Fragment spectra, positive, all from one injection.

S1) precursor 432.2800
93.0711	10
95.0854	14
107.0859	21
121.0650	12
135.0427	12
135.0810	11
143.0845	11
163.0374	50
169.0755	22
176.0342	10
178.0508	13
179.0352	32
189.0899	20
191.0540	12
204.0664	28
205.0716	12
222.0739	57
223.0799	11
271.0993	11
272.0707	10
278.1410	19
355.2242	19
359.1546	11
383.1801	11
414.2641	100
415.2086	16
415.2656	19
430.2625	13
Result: Ion formula probably C25H38NO5+. Estimated probability 0.54. Retention time: 6.7 min.
Assigned peaks: 95.0854 = C7H11+; 107.0859 = C8H11+; 121.0650 = C8H9O+; 135.0427 = C8H7O2+; 135.0810 = C9H11O+; 143.0845 = C11H11+; 176.0342 = C9H6NO3+; 189.0899 = C12H13O2+; 204.0664 = C11H10NO3+; 355.2242 = C23H31O3+; 414.2641 = C25H36NO4+

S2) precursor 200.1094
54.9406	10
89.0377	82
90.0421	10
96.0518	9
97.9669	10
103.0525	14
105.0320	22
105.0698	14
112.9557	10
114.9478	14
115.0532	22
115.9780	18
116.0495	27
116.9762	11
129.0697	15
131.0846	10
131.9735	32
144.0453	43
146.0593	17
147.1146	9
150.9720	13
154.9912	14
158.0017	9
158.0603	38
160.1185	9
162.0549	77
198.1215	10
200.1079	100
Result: Ion formula probably C13H14NO+. Retention time: 6.7 min.

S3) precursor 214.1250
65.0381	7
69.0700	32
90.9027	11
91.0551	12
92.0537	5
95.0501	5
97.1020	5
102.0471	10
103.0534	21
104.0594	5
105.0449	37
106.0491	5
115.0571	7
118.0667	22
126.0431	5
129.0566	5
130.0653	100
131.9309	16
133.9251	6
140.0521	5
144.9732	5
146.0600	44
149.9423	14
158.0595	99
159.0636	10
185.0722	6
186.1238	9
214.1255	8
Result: Likely formula C14H15NO ([M+H]+, ion C14H16NO+). Likely class: Indoles and derivatives. Estimated probability 0.86. Retention time: 6.9 min.
Structure candidates for C14H15NO [M+H]+, most likely first: 6-(3-methylbut-2-enyl)-1H-indole-3-carbaldehyde, CC(C)=CCc1ccc2c(C=O)c[nH]c2c1 (0.18); CC(C)=CCc1ccc2[nH]cc(C=O)c2c1 (in silico) (0.03); not listed (0.79)
Assigned peaks: 65.0381 = C5H5+; 69.0700 = C5H9+; 91.0551 = C7H7+; 103.0534 = C8H7+; 130.0653 = C9H8N+; 146.0600 = C9H8NO+; 158.0595 = C10H8NO+

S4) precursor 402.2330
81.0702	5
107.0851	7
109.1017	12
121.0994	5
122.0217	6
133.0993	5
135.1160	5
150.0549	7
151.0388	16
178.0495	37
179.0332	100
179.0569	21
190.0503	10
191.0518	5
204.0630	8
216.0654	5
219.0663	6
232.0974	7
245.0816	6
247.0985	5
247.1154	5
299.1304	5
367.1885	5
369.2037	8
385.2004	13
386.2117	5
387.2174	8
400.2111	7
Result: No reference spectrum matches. Formula candidates: C23H32NO5+ 0.30. Mass differences fit NH3 to 385.2004. Small ions: 109.1017 C8H13+, 107.0851 C8H11+, 81.0702 C6H9+. Retention time: 6.9 min.

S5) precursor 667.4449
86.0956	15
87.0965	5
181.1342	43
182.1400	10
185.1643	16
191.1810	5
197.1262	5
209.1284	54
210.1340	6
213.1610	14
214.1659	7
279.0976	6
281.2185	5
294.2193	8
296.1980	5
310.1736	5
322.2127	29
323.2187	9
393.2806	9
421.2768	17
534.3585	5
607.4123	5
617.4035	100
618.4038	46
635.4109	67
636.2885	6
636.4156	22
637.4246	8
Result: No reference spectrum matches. No formula scored well. Mass differences fit CH4O to 635.4109. Small ions: 86.0956 C5H12N+. Possible markers: 86.0956 (leucine or isoleucine immonium). Retention time: 6.9 min.

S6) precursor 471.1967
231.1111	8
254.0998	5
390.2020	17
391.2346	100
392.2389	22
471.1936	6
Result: Likely formula C23H32N2O5S ([M+Na]+, ion C23H32N2NaO5S+). Likely class: Prenol lipids. This ion alone may not settle the call. Estimated probability 0.82. Retention time: 6.9 min.
Assigned peaks: 390.2020 = C23H29NNaO3+; 391.2346 = C23H32N2NaO2+; 471.1936 = C23H32N2NaO5S+ precursor

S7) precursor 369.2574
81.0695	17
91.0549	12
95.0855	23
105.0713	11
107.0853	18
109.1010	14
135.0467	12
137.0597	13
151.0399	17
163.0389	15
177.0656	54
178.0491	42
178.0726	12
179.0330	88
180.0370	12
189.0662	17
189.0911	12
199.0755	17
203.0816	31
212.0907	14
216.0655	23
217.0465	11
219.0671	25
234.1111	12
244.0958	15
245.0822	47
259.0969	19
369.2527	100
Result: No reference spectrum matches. No formula scored well. Small ions: 109.1010 C8H13+, 107.0853 C8H11+, 95.0855 C7H11+, 91.0549 C7H7+, 81.0695 C6H9+. Retention time: 7.0 min.

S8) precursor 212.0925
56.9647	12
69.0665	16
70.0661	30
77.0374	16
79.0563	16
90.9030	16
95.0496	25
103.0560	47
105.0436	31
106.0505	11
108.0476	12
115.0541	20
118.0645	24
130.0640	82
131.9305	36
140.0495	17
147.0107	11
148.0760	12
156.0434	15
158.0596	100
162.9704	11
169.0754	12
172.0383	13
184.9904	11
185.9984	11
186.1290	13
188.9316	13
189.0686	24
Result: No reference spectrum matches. No formula scored well. Mass differences fit 3 H2O to 158.0596. Small ions: 118.0645 C8H8N+, 106.0505 C3H8NO3+, 95.0496 C6H7O+, 70.0661 C4H8N+. Possible markers: 70.0661 (proline immonium). Retention time: 7.0 min.

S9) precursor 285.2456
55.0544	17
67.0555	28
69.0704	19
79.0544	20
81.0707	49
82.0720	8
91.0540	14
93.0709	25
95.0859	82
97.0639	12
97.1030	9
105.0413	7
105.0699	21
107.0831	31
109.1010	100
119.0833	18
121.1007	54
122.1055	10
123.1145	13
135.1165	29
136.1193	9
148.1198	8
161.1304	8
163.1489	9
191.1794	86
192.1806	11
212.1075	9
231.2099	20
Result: Likely formula C17H32O3 ([M+H]+, ion C17H33O3+). Estimated probability 0.84. Retention time: 7.0 min.
Assigned peaks: 55.0544 = C4H7+; 69.0704 = C5H9+; 79.0544 = C6H7+; 81.0707 = C6H9+; 91.0540 = C7H7+; 95.0859 = C7H11+; 97.0639 = C6H9O+; 105.0699 = C8H9+; 109.1010 = C8H13+; 121.1007 = C9H13+; 135.1165 = C10H15+; 191.1794 = C14H23+; 231.2099 = C17H27+

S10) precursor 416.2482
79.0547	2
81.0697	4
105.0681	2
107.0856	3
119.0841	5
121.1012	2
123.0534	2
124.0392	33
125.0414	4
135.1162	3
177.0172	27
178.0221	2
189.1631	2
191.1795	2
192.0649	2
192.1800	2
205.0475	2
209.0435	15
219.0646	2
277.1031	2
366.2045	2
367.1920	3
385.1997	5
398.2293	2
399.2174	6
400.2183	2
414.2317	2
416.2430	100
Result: Likely formula C24H33NO5 ([M+H]+, ion C24H34NO5+). Estimated probability 0.84. Retention time: 7.1 min.
Assigned peaks: 79.0547 = C6H7+; 81.0697 = C6H9+; 107.0856 = C8H11+; 121.1012 = C9H13+; 124.0392 = C6H6NO2+; 135.1162 = C10H15+; 177.0172 = C9H5O4+; 189.1631 = C14H21+; 191.1795 = C14H23+; 192.0649 = C10H10NO3+; 209.0435 = C10H9O5+; 219.0646 = C12H11O4+; 366.2045 = C23H28NO3+; 367.1920 = C23H27O4+; 385.1997 = C23H29O5+; 398.2293 = C24H32NO4+; 399.2174 = C24H31O5+; 416.2430 = C24H34NO5+ precursor

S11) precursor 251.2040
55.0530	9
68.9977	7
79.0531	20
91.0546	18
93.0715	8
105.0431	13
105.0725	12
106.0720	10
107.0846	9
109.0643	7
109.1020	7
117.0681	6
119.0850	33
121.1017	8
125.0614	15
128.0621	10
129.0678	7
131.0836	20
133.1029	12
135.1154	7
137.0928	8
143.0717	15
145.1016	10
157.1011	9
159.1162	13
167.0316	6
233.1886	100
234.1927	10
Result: Ion formula probably C16H27O2+. Estimated probability 0.86. Retention time: 7.2 min.
Assigned peaks: 55.0530 = C4H7+; 68.9977 = C3HO2+; 79.0531 = C6H7+; 91.0546 = C7H7+; 107.0846 = C8H11+; 109.0643 = C7H9O+; 109.1020 = C8H13+; 119.0850 = C9H11+; 121.1017 = C9H13+; 233.1886 = C16H25O+

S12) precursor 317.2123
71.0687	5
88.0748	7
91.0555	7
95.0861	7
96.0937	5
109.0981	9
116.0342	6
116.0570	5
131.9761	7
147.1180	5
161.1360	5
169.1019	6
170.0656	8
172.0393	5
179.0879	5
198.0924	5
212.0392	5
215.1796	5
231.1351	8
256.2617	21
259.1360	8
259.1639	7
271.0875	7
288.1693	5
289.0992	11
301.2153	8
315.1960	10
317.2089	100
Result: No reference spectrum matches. No formula scored well. Small ions: 169.1019 C13H13+, 116.0342 C4H6NO3+, 95.0861 C7H11+, 88.0748 C4H10NO+. Retention time: 7.2 min.

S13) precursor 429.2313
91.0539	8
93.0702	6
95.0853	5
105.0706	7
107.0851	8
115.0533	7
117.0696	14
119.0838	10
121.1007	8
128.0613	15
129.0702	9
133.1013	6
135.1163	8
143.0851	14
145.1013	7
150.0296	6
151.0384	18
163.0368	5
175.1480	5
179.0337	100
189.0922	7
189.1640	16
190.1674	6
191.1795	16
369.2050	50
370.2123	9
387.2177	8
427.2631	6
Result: Likely formula C25H32O6 ([M+H]+, ion C25H33O6+). Estimated probability 0.82. Retention time: 7.3 min.
Assigned peaks: 91.0539 = C7H7+; 93.0702 = C7H9+; 95.0853 = C7H11+; 105.0706 = C8H9+; 107.0851 = C8H11+; 115.0533 = C9H7+; 117.0696 = C9H9+; 121.1007 = C9H13+; 128.0613 = C10H8+•; 129.0702 = C10H9+; 133.1013 = C10H13+; 135.1163 = C10H15+; 143.0851 = C11H11+; 145.1013 = C11H13+; 151.0384 = C8H7O3+; 175.1480 = C13H19+; 179.0337 = C9H7O4+; 189.1640 = C14H21+; 191.1795 = C14H23+; 369.2050 = C23H29O4+; 387.2177 = C23H31O5+

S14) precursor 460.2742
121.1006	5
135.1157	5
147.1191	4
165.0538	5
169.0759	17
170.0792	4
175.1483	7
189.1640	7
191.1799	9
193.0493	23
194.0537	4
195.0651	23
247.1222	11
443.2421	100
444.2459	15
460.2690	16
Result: Ion formula probably C26H38NO6+. Estimated probability 0.87. Retention time: 7.3 min.
Structure candidates for C26H34O6 [M+NH4]+, most likely first: Cinobufagin, CC(=O)OC1C(c2ccc(=O)oc2)C2(C)CCC3C(CCC4CC(O)CCC43C)C23OC13 (0.25); not listed (0.75)
Assigned peaks: 121.1006 = C9H13+; 135.1157 = C10H15+; 165.0538 = C9H9O3+; 175.1483 = C13H19+; 189.1640 = C14H21+; 191.1799 = C14H23+; 193.0493 = C10H9O4+; 195.0651 = C10H11O4+; 443.2421 = C26H35O6+; 460.2690 = C26H38NO6+ precursor

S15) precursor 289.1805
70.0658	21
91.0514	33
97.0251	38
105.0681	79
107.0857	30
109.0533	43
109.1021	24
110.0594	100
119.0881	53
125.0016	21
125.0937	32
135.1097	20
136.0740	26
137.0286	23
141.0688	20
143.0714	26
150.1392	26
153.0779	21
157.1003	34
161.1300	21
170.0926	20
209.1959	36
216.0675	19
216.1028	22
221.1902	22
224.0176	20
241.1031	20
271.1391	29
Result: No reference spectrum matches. No formula scored well. Small ions: 157.1003 C12H13+, 107.0857 C8H11+, 70.0658 C4H8N+. Possible markers: 70.0658 (proline immonium). Retention time: 7.4 min.

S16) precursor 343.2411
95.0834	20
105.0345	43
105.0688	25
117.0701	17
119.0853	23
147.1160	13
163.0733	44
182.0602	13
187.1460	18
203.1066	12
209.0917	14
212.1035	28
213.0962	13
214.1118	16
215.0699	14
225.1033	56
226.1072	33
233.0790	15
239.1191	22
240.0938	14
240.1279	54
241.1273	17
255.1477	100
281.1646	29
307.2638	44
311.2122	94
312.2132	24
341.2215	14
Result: Ion formula probably C21H31N2O2+. Retention time: 7.4 min.

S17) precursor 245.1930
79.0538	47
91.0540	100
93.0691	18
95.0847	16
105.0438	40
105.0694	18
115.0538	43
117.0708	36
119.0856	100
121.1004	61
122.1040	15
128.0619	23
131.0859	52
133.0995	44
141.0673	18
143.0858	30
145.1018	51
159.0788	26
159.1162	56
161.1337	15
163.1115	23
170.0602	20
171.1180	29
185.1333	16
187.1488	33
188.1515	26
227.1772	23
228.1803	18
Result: Ion formula probably C17H25O+. Estimated probability 0.76. Retention time: 7.5 min.
Assigned peaks: 79.0538 = C6H7+; 91.0540 = C7H7+; 93.0691 = C7H9+; 95.0847 = C7H11+; 105.0694 = C8H9+; 115.0538 = C9H7+; 119.0856 = C9H11+; 121.1004 = C9H13+; 128.0619 = C10H8+•; 131.0859 = C10H11+; 143.0858 = C11H11+; 145.1018 = C11H13+; 159.1162 = C12H15+; 163.1115 = C11H15O+; 185.1333 = C14H17+; 187.1488 = C14H19+

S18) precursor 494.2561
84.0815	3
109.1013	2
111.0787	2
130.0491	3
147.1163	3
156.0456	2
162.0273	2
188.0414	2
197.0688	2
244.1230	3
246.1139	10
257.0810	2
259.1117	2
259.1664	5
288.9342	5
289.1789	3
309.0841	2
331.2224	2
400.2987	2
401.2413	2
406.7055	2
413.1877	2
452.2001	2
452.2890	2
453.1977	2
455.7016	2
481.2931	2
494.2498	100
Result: Ion formula probably C27H37NNaO6+. This ion alone may not settle the call. Retention time: 7.5 min.

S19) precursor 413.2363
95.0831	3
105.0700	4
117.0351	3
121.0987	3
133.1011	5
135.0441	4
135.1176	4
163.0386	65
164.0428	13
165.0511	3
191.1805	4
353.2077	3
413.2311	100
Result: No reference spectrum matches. No formula scored well. Small ions: 135.1176 C10H15+, 133.1011 C10H13+, 105.0700 C8H9+. Retention time: 7.6 min.

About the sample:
Sample origin: Stachybotrys
Instrument: Xevo G2 Q-Tof
Data set: Stachybotrys at
Repository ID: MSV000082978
